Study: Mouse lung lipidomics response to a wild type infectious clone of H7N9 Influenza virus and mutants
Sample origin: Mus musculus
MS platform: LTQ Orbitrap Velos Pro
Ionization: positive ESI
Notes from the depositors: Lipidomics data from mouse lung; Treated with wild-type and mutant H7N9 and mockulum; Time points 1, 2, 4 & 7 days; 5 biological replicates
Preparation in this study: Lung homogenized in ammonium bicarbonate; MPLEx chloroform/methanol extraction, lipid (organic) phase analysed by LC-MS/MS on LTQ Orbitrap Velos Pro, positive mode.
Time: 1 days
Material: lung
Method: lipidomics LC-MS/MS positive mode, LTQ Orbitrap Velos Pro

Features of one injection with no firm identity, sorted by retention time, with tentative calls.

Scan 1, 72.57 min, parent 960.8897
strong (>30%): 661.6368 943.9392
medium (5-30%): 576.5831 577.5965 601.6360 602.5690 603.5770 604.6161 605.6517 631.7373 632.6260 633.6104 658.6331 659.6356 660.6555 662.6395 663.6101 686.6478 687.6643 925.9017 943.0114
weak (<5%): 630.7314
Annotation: Tentative composition C61H118NO6+. This scan alone may not settle the call.

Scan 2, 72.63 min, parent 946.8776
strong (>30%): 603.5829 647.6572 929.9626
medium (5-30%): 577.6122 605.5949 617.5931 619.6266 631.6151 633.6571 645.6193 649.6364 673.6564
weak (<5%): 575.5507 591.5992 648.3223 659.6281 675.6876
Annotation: Tentative composition C60H116NO6+.

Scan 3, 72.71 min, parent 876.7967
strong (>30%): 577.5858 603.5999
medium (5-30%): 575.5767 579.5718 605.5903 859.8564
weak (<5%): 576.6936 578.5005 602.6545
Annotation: The ion is C55H106NO6+. This scan alone may not settle the call. Some main peaks are unassigned, so the spectrum may be mixed.

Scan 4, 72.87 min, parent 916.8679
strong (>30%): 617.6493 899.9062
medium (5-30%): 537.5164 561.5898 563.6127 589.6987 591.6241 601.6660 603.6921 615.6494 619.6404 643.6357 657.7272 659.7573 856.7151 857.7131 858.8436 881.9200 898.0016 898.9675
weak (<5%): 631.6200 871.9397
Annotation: Tentative composition C59H114NO5+.

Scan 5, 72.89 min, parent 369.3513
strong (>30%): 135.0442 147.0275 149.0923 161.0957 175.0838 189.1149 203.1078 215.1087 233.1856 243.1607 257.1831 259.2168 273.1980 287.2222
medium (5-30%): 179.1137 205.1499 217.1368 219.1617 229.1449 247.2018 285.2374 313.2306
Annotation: The ion is C27H45+. This scan alone may not settle the call. Some main peaks are unassigned, so the spectrum may be mixed.

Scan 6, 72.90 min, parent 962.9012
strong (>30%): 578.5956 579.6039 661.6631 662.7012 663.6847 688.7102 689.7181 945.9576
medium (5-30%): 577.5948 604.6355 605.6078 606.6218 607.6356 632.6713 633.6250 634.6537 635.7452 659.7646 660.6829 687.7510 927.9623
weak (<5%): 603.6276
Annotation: Tentative composition C61H118NO6+. What was isolated is the M+2 isotope of that ion.

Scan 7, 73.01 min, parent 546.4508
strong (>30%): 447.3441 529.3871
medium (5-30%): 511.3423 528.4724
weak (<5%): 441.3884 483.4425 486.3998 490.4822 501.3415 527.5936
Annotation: Tentative composition C34H60NO4+. This scan alone may not settle the call.

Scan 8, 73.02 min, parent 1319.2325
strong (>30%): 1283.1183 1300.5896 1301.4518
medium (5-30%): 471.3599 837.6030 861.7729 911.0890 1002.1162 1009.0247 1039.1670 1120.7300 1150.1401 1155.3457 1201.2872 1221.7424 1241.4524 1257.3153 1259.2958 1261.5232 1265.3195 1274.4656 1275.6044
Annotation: Tentative composition C90H160NO4+. This ion alone may not settle the call.

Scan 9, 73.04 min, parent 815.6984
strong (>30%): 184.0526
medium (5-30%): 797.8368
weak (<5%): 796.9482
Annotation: Likely the lipid SM 42:1;O2 (C47H95N2O6P, [M+H]+).

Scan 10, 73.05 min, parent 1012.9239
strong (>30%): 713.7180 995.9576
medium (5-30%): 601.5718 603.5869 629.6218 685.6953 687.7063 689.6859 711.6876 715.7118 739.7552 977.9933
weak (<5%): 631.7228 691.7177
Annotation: Tentative composition C65H122NO6+.

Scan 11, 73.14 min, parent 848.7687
strong (>30%): 549.5234 [C36H69O3+] 575.5611 577.5486
medium (5-30%): 551.5541 603.6013 831.8787
weak (<5%): 547.5200
Annotation: The ion is C53H102NO6+. Likely class: Glycerolipids. This scan alone may not settle the call.

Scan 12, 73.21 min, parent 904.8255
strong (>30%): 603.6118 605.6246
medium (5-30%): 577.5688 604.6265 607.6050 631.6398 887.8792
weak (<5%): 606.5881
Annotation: Tentative composition C57H108NO6+.

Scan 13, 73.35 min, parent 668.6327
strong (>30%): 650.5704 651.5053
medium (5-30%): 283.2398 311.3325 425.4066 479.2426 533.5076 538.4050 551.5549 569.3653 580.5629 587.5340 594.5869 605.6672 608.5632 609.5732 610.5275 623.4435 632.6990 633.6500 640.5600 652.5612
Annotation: Tentative composition C45H82NO2+. This scan alone may not settle the call.

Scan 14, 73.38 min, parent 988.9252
strong (>30%): 577.5295 605.5734 687.6525 689.6790 [C46H89O3+] 715.6849 [C47H89NO3+•] 971.9608
medium (5-30%): 603.5592 [C39H73NO3+•] 633.5815 [C41H77O4+] 661.6497 [C44H85O3+]
weak (<5%): 631.6655 971.3219
Annotation: Tentative composition C63H122NO6+. Likely class: Glycerolipids.

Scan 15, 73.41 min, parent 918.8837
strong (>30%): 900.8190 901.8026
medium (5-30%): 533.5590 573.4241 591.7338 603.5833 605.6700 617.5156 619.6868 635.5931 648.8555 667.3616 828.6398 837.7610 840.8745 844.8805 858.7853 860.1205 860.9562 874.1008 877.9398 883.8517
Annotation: Tentative composition C59H116NO5+. This scan alone may not settle the call.

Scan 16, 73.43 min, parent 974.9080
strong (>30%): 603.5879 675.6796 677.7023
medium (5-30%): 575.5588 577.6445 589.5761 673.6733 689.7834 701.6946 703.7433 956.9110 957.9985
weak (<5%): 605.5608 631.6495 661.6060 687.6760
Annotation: Tentative composition C62H120NO6+.

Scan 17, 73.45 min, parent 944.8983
strong (>30%): 926.8909 [C61H116NO4+ (H2O lost)] 928.0240
medium (5-30%): 605.7635 841.3282 867.0038 870.8464 881.9731 884.9585 886.0409 908.9203 910.9966 912.7789
weak (<5%): 263.1846 [C13H27O5+] 489.3372 528.4100 614.6766 662.6256 678.7976 755.5909 760.7064 796.5131 874.7991
Annotation: C61H118NO5+; most likely C61H117NO5 as [M+H]+. No structure assigned. Likely class: Fatty Acyls.
Chance of each structure for C61H117NO5 [M+H]+: CCCCCCCCC=CCCCCCCCCCC(=O)OCCCCCCCCCCCCCCCCCCCCC(=O)NC(CO)C(O)C=CCCCCCCCCCCCCCCC: 0.05; CCCCCCCCCC=CCCCCCCCC(=O)OCCCCCCCCCCCCCCCCCCCCCCC(=O)NC(CO)C(O)C=CCCCCCCCCCCCCCC: 0.05; CCCCCCCCCC=CCCCCCCCCCC(=O)OCCCCCCCCCCCCCCCCCCC(=O)NC(CO)C(O)C=CCCCCCCCCCCCCCCCC: 0.05; CCCCC=CCCCCCCCC(=O)OCCCCCCCCCCCCCCCCCCCCCCCCCCCCCCCCC(=O)NC(CO)C(O)C=CCCCCCCCCC: 0.04; CCCCCCCCC=CCCCCCCCC(=O)OCCCCCCCCCCCCCCCCCCCCCCCCC(=O)NC(CO)C(O)C=CCCCCCCCCCCCCC: 0.04; other: 0.77

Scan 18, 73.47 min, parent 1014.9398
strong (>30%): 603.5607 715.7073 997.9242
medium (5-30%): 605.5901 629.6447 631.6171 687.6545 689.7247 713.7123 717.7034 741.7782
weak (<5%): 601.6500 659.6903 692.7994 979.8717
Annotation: The ion is C65H124NO6+. This scan alone may not settle the call.

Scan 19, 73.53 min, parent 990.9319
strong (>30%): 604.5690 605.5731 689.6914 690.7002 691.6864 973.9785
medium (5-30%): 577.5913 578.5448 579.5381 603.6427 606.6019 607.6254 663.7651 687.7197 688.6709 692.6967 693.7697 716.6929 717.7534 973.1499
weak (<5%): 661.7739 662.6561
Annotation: Tentative composition C63H122NO6+. What was isolated is the M+2 isotope of that ion.

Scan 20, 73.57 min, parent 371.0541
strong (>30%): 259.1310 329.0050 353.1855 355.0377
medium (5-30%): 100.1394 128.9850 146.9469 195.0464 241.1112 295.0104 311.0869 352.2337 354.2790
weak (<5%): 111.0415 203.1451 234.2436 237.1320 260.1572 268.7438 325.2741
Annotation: Likely metal adduct ion. This scan alone may not settle the call.

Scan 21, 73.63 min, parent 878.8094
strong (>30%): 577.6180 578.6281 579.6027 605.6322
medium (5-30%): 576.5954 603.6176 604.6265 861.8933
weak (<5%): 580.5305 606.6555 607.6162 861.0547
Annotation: Tentative composition C55H106NO6+. What was isolated is the M+2 isotope of that ion.

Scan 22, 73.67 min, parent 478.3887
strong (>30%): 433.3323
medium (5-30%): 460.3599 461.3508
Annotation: Candidate ion formulas, none certain: C29H52NO4+ (score 0.41, explains 38%). Precursor loses C2H7N to 433.3323.
